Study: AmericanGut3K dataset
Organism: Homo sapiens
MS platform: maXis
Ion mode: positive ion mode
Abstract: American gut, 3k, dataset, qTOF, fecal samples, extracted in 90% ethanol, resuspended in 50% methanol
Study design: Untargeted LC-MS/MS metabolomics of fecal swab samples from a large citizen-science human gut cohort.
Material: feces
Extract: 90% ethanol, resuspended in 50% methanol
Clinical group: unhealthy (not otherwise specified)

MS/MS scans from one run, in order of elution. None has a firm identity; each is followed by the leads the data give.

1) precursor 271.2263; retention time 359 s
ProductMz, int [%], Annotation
83.0830, 10, 
85.1008, 8, C6H13+
95.0843, 23, C7H11+
97.0994, 8, C7H13+
111.1174, 8, 
113.0951, 30, C7H13O+
123.1149, 16, C9H15+
212.2333, 9, 
225.2187, 15, C15H29O+
230.2458, 26, 
235.2051, 16, 
253.2142, 31, C16H29O2+
254.2204, 11, 
271.2254, 100, C16H31O3+ precursor
Result: Likely formula C16H30O3 ([M+H]+, ion C16H31O3+).

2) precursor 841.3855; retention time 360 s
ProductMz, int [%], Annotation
143.0847, 4, C11H11+
145.1019, 4, 
279.2107, 6, C10H27N6O3+
280.2113, 3, C14H26N5O+
339.2324, 4, 
601.2979, 4, 
662.3217, 3, 
721.3420, 6, 
760.3833, 3, 
780.3859, 4, 
781.3607, 15, 
782.3672, 5, 
839.4023, 26, 
841.3834, 100, C41H54N8NaO10+ precursor
Result: Tentative composition C41H54N8NaO10+. A better scan would help confirm this.

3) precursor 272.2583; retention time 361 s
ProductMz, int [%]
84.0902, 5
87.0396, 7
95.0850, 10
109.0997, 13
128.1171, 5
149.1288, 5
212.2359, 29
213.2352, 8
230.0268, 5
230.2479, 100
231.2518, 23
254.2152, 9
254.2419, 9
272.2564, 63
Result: The ion is C16H34NO2+. A better scan would help confirm this.

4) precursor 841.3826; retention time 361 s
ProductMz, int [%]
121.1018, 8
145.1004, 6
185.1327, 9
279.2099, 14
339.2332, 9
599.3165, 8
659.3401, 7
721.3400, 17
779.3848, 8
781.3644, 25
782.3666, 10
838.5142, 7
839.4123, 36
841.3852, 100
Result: Small ions: 145.1004 C11H13+. No formula scored well. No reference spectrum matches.

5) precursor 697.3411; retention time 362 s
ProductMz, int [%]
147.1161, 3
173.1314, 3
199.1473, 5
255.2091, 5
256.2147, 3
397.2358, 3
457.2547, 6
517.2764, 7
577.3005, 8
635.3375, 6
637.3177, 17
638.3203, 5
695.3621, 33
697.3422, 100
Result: Mass differences fit C2H4O2 to 637.3177, C6H12O6 to 517.2764. Small ions: 173.1314 C13H17+, 147.1161 C11H15+. No formula scored well. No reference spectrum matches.

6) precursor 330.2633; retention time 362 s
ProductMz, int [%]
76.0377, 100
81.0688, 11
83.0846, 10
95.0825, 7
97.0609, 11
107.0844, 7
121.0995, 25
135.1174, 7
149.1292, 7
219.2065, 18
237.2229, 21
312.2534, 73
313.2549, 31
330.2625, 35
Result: The ion is C18H36NO4+. A better scan would help confirm this.

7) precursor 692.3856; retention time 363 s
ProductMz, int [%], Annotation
131.0847, 35, C10H11+
173.1315, 52, C13H17+
185.1310, 49, C14H17+
255.2096, 100, C19H27+
352.2440, 35, C20H34NO4+
375.2535, 45, C26H33NO+•
397.2363, 42, 
517.2750, 36, 
555.3208, 35, 
577.2968, 59, C31H45O10+
615.3358, 80, C31H51O12+
635.3419, 57, C30H53NO13+•
637.3210, 85, C29H51NO14+•
692.3886, 42, 
Result: Tentative composition C33H58NO14+. A better scan would help confirm this.

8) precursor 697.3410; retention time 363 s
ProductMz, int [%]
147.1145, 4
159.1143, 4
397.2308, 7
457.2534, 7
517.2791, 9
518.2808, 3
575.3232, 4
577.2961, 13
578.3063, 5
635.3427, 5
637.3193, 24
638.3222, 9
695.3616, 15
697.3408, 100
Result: Mass differences fit C2H4O2 to 637.3193. No formula scored well. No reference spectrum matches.

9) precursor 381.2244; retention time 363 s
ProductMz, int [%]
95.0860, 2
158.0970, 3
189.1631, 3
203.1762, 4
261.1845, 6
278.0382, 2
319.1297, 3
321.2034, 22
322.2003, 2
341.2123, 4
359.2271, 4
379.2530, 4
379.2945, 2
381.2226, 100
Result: Tentative composition C19H34NaO6+. A better scan would help confirm this.

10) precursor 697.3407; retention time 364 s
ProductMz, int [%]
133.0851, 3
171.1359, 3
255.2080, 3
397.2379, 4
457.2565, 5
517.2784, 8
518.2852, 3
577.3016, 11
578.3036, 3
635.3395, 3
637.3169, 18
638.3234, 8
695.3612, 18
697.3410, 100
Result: Mass differences fit C2H4O2 to 637.3169. Small ions: 133.0851 C6H13O3+. Possible markers: 133.0851 (polyethylene glycol unit). No formula scored well. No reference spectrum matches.

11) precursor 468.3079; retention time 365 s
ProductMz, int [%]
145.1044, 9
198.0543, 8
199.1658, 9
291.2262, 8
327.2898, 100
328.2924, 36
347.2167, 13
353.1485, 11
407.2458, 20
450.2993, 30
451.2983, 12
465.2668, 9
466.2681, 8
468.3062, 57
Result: The ion is C22H47NO7P+.

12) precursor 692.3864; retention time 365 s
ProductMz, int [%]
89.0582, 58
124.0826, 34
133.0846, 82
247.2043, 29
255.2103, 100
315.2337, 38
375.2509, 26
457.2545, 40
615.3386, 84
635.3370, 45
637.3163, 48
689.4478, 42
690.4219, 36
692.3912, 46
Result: Tentative composition C33H58NO14+. A better scan would help confirm this.

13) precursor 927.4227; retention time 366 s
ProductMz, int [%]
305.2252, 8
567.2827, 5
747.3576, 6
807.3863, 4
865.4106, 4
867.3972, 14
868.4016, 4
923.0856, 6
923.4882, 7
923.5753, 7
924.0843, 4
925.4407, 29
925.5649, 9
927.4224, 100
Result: Mass differences fit C2H4O2 to 867.3972, C6H12O6 to 747.3576. No formula scored well. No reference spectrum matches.

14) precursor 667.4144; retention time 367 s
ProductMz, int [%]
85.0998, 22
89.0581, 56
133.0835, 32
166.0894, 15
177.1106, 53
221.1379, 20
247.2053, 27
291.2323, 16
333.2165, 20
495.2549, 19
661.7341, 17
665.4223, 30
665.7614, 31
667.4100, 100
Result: Small ions: 89.0581 C4H9O2+, 85.0998 C6H13+. Possible markers: 89.0581 (polyethylene glycol unit). No formula scored well. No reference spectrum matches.

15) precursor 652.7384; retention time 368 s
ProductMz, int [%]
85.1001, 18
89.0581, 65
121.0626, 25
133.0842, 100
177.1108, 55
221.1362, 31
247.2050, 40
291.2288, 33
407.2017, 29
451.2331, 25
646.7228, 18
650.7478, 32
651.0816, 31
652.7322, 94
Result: Small ions: 89.0581 C4H9O2+, 85.1001 C6H13+. Possible markers: 89.0581 (polyethylene glycol unit). No formula scored well. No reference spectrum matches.
